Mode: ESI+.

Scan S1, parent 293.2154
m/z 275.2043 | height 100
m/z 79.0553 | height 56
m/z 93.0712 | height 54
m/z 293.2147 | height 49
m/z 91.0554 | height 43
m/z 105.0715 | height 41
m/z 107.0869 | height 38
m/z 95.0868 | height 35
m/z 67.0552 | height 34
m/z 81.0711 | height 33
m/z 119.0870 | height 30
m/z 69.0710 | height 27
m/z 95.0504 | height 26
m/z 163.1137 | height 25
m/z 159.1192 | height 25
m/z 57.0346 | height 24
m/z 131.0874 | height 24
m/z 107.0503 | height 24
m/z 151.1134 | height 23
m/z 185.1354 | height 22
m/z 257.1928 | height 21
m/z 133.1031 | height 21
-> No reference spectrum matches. Tentative formulas, best first: C15H33O3S+ (score 0.10, explains 78%). Mass differences fit H2O to 275.2043, 2 H2O to 257.1928. Fragments with one fitting formula: 93.0712 C7H9+, 91.0554 C7H7+, 81.0711 C6H9+, 79.0553 C6H7+, 69.0710 C5H9+, 67.0552 C5H7+, 57.0346 C3H5O+. tR 388 s.

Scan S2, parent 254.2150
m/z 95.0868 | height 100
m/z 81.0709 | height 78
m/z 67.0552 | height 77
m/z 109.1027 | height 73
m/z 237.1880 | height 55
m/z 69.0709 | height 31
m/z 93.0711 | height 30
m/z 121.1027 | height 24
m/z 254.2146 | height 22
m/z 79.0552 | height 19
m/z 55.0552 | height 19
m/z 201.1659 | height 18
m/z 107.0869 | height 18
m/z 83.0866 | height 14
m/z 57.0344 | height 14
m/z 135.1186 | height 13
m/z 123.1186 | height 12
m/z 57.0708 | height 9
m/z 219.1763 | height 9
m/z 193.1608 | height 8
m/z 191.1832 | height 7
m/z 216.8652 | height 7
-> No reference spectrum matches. No formula scored well. Mass differences fit NH3 to 237.1880. tR 386 s.

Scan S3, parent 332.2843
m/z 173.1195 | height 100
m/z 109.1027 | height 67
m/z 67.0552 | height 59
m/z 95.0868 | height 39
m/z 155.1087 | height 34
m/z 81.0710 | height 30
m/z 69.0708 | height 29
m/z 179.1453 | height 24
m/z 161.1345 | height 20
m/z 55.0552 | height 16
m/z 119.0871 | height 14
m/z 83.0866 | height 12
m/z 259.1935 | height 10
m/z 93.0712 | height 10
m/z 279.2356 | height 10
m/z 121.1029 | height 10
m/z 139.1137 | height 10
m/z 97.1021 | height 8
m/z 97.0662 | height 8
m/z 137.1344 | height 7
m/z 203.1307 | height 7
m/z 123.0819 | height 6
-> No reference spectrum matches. No formula scored well. Fragments with one fitting formula: 97.1021 C7H13+, 97.0662 C6H9O+, 95.0868 C7H11+, 93.0712 C7H9+, 83.0866 C6H11+, 81.0710 C6H9+, 69.0708 C5H9+, 67.0552 C5H7+, 55.0552 C4H7+. tR 385 s.

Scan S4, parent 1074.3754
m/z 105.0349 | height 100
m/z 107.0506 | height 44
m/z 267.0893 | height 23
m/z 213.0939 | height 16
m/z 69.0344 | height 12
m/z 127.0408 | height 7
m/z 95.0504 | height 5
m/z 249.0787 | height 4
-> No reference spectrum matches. No formula scored well. Fragments with one fitting formula: 107.0506 C7H7O+, 95.0504 C6H7O+, 69.0344 C4H5O+. tR 385 s.

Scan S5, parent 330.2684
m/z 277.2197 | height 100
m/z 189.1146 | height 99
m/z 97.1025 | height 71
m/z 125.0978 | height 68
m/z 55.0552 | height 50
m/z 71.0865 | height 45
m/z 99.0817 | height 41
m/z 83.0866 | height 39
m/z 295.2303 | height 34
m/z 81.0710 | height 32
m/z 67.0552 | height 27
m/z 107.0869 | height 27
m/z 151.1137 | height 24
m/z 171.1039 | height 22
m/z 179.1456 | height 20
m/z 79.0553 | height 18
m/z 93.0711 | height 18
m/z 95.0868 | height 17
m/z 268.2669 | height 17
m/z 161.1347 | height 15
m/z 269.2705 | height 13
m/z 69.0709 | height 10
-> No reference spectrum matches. No formula scored well. Mass differences fit H2O + NH3 to 295.2303. Fragments with one fitting formula: 107.0869 C8H11+, 99.0817 C6H11O+, 97.1025 C7H13+, 95.0868 C7H11+, 93.0711 C7H9+, 83.0866 C6H11+, 81.0710 C6H9+, 79.0553 C6H7+, 71.0865 C5H11+, 69.0709 C5H9+, 67.0552 C5H7+, 55.0552 C4H7+. tR 394 s.

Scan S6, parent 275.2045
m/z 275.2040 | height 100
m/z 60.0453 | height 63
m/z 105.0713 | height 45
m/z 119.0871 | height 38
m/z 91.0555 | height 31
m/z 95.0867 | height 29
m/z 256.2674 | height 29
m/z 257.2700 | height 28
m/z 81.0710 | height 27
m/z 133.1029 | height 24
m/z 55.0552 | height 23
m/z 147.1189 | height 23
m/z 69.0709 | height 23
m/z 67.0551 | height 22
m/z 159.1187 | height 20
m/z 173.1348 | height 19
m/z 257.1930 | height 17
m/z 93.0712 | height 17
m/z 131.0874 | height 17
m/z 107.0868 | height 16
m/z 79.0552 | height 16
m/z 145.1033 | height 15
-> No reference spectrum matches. No formula scored well. Mass differences fit H2O to 257.1930. Fragments with one fitting formula: 69.0709 C5H9+, 67.0551 C5H7+, 60.0453 C2H6NO+, 55.0552 C4H7+. tR 385 s.

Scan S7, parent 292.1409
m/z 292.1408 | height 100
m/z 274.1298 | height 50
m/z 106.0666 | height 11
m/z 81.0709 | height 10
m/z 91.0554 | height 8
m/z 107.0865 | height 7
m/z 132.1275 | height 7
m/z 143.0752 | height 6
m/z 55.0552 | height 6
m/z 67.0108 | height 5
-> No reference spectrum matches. No formula scored well. Mass differences fit H2O to 274.1298. Fragments with one fitting formula: 107.0865 C8H11+, 91.0554 C7H7+, 81.0709 C6H9+, 55.0552 C4H7+. tR 383 s.

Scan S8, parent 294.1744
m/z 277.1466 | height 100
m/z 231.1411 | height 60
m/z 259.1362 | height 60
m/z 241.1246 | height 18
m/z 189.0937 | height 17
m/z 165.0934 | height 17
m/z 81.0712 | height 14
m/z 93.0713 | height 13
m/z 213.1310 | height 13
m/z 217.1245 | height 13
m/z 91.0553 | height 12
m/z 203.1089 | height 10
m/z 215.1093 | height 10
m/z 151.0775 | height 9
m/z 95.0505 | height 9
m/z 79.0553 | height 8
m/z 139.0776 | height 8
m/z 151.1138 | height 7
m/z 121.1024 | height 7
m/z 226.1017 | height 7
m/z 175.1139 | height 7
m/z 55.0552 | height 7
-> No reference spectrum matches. Tentative formulas, best first: C13H28NO4S+ (score 0.64, explains 85%). Under C13H28NO4S+: peaks explained: 277.1466 C13H25O4S+, 259.1362 C13H23O3S+, 241.1246 C13H21O2S+, 231.1411 C12H23O2S+, 217.1245 C11H21O2S+, 215.1093 C11H19O2S+, 213.1310 C12H21OS+, 203.1089 C10H19O2S+, 189.0937 C9H17O2S+, 165.0934 C7H17O2S+, 121.1024 C9H13+, 95.0505 C6H7O+, 91.0553 C7H7+, 81.0712 C6H9+, 79.0553 C6H7+, 55.0552 C4H7+. Mass differences fit NH3 to 277.1466, H2O + NH3 to 259.1362. tR 379 s.

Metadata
Source: Mus musculus
MS platform: Q Exactive
Dataset: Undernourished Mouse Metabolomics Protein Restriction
